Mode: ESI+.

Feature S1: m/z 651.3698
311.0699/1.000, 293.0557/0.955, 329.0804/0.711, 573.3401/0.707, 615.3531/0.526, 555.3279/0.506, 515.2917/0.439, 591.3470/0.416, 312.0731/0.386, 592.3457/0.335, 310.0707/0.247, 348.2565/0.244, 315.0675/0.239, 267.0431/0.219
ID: Losses from the precursor: C2H4O2 to 591.3470. Observed at 12.7 min.

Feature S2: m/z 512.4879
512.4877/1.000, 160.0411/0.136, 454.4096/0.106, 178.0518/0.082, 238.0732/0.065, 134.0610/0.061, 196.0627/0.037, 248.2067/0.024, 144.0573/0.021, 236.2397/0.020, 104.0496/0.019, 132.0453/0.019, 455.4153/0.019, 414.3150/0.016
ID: Small ions: 104.0496 C7H6N+. Observed at 12.8 min.

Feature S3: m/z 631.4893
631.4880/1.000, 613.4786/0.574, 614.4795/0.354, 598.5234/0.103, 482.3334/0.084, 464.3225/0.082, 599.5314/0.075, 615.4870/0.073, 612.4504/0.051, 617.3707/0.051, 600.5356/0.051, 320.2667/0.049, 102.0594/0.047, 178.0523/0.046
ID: Losses from the precursor: H2O to 613.4786. Ranked ion formulas (unconfirmed): C34H67N2O8+ 0.59. If right, neutral C34H66N2O8, [M+H]+. If C34H67N2O8+: assigned ions: 613.4786 C34H65N2O7+, 464.3225 C23H46NO8+. Observed at 12.8 min.

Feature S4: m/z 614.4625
614.4619/1.000 = C34H64NO8+ precursor, 596.4521/0.771 = C34H62NO7+ (loss of H2O), 597.4562/0.319, 612.5394/0.211, 598.4574/0.101, 552.5270/0.059, 161.1335/0.049, 178.0518/0.043, 611.5294/0.039, 153.0432/0.038, 360.1978/0.036 = C17H30NO7+, 598.5203/0.034, 492.3888/0.034 = C26H54NO7+ (loss of C8H10O), 600.5405/0.034
ID: Best ion formula, uncertain: C34H64NO8+. Observed at 12.9 min.

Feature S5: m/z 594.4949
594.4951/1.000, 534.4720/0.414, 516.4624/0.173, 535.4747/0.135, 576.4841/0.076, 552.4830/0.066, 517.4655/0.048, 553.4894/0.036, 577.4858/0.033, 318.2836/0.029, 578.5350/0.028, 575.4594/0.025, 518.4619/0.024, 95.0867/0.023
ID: Losses from the precursor: H2O to 576.4841, C2H2O to 552.4830, C2H4O2 to 534.4720. Observed at 12.9 min.

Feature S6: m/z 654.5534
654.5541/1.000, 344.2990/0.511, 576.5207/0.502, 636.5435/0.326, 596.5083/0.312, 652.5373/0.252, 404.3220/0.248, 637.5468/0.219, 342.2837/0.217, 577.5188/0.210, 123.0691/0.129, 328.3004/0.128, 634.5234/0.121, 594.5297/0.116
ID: Losses from the precursor: H2O to 636.5435, C2H4O2 to 594.5297. Observed at 12.9 min.

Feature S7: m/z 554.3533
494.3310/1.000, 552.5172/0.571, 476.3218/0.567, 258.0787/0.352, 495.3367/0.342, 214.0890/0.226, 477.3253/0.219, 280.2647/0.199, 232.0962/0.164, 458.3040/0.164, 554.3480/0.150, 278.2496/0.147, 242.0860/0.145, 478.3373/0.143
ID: Losses from the precursor: C2H4O2 to 494.3310. Observed at 13.0 min.

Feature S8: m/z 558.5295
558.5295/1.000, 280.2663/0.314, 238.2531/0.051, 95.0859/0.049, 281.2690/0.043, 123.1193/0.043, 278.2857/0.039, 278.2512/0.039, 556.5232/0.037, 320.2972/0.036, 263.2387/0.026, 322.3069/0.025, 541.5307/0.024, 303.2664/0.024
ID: Small ions: 95.0859 C7H11+. Observed at 13.1 min.

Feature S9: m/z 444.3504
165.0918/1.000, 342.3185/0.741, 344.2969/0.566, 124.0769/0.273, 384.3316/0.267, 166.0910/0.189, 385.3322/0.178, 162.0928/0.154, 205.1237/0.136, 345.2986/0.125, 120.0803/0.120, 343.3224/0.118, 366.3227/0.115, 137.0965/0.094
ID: Small ions: 137.0965 C9H13O+, 120.0803 C8H10N+. Observed at 13.1 min.

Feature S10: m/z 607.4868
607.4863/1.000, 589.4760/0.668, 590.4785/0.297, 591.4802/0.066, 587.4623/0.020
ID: Losses from the precursor: H2O to 589.4760. Ranked ion formulas (unconfirmed): C44H63O+ 0.69. If right, neutral C44H62O, [M+H]+. Observed at 13.2 min.

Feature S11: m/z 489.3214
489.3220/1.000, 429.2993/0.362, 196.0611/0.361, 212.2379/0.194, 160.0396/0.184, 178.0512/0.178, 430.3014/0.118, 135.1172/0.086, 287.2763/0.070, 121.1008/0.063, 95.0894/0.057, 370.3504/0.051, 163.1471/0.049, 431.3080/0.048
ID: Losses from the precursor: C2H4O2 to 429.2993. Small ions: 163.1471 C12H19+, 135.1172 C10H15+, 121.1008 C9H13+. Observed at 13.2 min.

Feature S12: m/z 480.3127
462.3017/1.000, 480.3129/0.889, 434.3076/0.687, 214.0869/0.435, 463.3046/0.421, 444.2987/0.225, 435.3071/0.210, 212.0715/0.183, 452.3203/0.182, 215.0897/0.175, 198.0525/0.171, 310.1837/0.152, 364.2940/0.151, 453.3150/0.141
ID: Losses from the precursor: H2O to 462.3017, CH2O2 to 434.3076. Observed at 13.2 min.

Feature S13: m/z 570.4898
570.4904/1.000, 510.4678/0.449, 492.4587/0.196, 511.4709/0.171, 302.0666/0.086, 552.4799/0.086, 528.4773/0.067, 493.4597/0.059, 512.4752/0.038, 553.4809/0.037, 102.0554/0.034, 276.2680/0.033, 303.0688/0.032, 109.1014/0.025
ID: Losses from the precursor: H2O to 552.4799, C2H2O to 528.4773, C2H4O2 to 510.4678. Small ions: 109.1014 C8H13+, 102.0554 C4H8NO2+. Observed at 13.2 min.

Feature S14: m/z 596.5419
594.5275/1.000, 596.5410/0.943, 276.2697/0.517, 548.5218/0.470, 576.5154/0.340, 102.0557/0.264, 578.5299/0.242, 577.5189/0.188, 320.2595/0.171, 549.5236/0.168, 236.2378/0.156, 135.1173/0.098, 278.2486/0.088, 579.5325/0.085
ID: Losses from the precursor: H2O to 578.5299. Small ions: 135.1173 C10H15+. Observed at 13.2 min.

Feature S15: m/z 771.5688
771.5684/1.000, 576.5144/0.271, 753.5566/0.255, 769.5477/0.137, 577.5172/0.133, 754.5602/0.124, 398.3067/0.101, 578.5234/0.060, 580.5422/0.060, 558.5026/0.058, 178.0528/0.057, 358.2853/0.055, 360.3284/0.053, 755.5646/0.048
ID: Losses from the precursor: H2O to 753.5566. Observed at 13.2 min.

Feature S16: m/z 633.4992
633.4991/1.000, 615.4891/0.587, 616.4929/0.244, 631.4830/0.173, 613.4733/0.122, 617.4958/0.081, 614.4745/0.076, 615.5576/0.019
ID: Losses from the precursor: H2O to 615.4891. Ranked ion formulas (unconfirmed): C41H65N2O3+ 0.34. Observed at 13.3 min.

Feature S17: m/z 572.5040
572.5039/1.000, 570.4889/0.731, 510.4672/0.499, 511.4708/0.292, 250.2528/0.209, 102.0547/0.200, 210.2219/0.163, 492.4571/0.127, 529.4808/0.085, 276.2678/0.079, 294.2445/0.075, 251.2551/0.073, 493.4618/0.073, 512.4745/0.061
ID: Ranked ion formulas (unconfirmed): C37H66NO3+ 0.53. If C37H66NO3+: main product ions: 510.4672 C35H60NO+, 492.4571 C35H58N+, 276.2678 C19H34N+, 250.2528 C17H32N+, 210.2219 C14H28N+, 102.0547 C4H8NO2+. Observed at 13.3 min.

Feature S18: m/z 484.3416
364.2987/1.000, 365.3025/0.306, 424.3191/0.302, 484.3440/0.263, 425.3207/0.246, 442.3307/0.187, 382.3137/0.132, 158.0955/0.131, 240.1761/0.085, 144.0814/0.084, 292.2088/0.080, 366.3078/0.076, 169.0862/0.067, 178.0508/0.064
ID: Losses from the precursor: C2H2O to 442.3307, C2H4O2 to 424.3191. Small ions: 158.0955 C11H12N+. Observed at 13.3 min.

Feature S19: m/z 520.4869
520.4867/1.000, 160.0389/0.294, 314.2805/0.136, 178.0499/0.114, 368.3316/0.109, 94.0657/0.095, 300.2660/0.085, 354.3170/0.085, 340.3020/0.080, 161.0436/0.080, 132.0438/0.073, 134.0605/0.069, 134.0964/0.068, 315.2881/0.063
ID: Small ions: 134.0964 C9H12N+, 94.0657 C6H8N+. Observed at 13.4 min.

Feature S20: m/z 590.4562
572.4451/1.000 = C39H58NO2+ (loss of H2O), 590.4545/0.924 = C39H60NO3+ precursor, 573.4497/0.665 = C39H59NO2+•, 301.1561/0.306 = C22H21O+, 574.4503/0.161, 576.5132/0.152, 283.2391/0.124 = C21H31+, 588.4349/0.102, 570.4217/0.096, 178.0490/0.079 = C9H8NO3+, 572.5289/0.074, 378.2436/0.073 = C25H32NO2+, 147.1165/0.071 = C11H15+, 180.0978/0.063
ID: Best ion formula, uncertain: C39H60NO3+. Observed at 13.4 min.

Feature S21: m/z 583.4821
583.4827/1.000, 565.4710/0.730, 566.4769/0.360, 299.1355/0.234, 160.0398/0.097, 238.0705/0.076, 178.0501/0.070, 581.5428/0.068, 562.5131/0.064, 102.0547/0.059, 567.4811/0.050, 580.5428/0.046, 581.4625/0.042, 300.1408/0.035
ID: Losses from the precursor: H2O to 565.4710. Small ions: 102.0547 C4H8NO2+. Observed at 13.4 min.

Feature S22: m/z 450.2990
432.2888/1.000 = C29H38NO2+ (loss of H2O), 450.2985/0.738 = C29H40NO3+ precursor, 214.0840/0.406 = C13H12NO2+, 433.2914/0.396, 212.0697/0.325 = C13H10NO2+, 230.0820/0.205, 200.0696/0.181 = C12H10NO2+, 184.0732/0.125, 254.1175/0.118 = C16H16NO2+ (loss of C13H24O), 301.1416/0.116, 213.0736/0.115, 434.2975/0.101, 348.1940/0.095 = C23H26NO2+ (loss of C6H14O), 186.0896/0.091 = C12H12NO+
ID: Best ion formula, uncertain: C29H40NO3+. Observed at 13.4 min.
Possible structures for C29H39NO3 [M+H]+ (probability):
  Onapristone, CN(C)c1ccc(C2CC3(C)C(CCC3(O)CCCO)C3CCC4=CC(=O)CCC4=C23)cc1 30%
  none of these 70%

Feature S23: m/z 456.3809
396.3599/1.000 = C28H46N+ (loss of C2H4O2), 456.3806/0.770 = C30H50NO2+ precursor, 397.3649/0.390, 414.3698/0.145 = C28H48NO+ (loss of C2H2O), 190.1563/0.116, 341.2923/0.075, 415.3785/0.074, 191.1621/0.065, 413.2620/0.064, 160.0388/0.064 = C9H6NO2+, 326.2758/0.064, 134.0584/0.056 = C8H8NO+, 285.2420/0.055, 242.1883/0.054 = C17H24N+
ID: Best ion formula, uncertain: C30H50NO2+. Observed at 13.5 min.

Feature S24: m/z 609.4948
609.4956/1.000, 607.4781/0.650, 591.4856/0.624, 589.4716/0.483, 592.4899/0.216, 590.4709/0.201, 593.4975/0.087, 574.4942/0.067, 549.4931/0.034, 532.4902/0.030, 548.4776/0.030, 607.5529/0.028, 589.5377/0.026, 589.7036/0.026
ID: Losses from the precursor: H2O to 591.4856. Ranked ion formulas (unconfirmed): C39H65N2O3+ 0.38. Observed at 13.5 min.

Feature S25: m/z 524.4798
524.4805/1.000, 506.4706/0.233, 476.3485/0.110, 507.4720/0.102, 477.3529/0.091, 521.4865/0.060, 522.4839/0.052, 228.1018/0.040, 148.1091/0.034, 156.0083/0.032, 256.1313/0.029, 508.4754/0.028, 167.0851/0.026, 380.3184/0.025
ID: Losses from the precursor: H2O to 506.4706. Observed at 13.5 min.

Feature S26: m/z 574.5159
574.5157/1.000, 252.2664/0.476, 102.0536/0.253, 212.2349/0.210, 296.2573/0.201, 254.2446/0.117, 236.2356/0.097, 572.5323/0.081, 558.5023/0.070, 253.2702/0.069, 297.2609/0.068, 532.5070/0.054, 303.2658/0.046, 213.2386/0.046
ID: Losses from the precursor: C2H2O to 532.5070. Small ions: 102.0536 C4H8NO2+. Ranked ion formulas (unconfirmed): C37H68NO3+ 0.50. Observed at 13.5 min.

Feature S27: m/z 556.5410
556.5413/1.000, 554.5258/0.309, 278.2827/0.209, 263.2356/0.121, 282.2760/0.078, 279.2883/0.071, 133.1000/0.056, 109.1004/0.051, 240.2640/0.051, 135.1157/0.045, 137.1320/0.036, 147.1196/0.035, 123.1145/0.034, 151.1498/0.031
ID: Small ions: 137.1320 C10H17+, 135.1157 C10H15+, 133.1000 C10H13+, 109.1004 C8H13+. Ranked ion formulas (unconfirmed): C38H70NO+ 0.30. Observed at 13.5 min.

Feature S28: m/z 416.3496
416.3501/1.000 = C27H46NO2+ precursor, 194.1163/0.722 = C11H16NO2+, 138.0539/0.500 = C7H8NO2+, 370.3438/0.361 = C26H44N+ (loss of CH2O2), 314.2840/0.173 = C22H36N+ (loss of C5H10O2), 328.2981/0.157 = C23H38N+ (loss of C4H8O2), 182.1137/0.130, 94.0671/0.109, 174.1236/0.105, 360.2875/0.100 = C23H38NO2+ (loss of C4H8), 150.1261/0.099 = C10H16N+, 106.0633/0.084, 162.1248/0.079, 136.1109/0.076 = C9H14N+
ID: Ion C27H46NO2+, likely [M+H]+ of C27H45NO2; structure open. Observed at 13.5 min.

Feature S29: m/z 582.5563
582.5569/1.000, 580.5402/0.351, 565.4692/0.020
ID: Likely inorganic or metal-containing ion. Observed at 13.5 min.

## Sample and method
Organisms in the study include: Homo sapiens, Rattus norvegicus
Instrument: maXis
Preparation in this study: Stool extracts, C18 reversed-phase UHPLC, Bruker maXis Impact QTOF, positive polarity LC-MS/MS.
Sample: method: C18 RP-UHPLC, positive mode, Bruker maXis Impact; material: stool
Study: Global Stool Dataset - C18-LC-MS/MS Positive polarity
